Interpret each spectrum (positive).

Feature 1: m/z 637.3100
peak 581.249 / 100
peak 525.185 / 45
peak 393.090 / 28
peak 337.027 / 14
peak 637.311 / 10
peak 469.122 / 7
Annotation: Formula candidates: C27H50NaO15+, score 0.30. Mass differences fit C4H8 to 581.249. Observed at 2905 s.

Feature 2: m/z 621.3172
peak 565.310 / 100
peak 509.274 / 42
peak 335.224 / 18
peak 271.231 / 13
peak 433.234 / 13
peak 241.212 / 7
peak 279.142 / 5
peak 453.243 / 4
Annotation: Composition C33H51O7P2+; not identified further. A better scan would help confirm this. Observed at 2904 s.

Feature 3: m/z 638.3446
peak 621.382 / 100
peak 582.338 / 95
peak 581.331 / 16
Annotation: Tentative composition C33H54NO7P2+. Another ion of the same compound would help confirm this. Much of the strong signal is not assigned to this ion. Observed at 2904 s.

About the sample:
Sample origin: Mus musculus
Mass spectrometer: LTQ Orbitrap Velos
Preparation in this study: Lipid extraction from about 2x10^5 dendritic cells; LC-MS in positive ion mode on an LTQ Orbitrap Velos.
Treatment: untreated
Method: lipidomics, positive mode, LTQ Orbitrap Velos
Material: dendritic cells
Time: 0 h
Title: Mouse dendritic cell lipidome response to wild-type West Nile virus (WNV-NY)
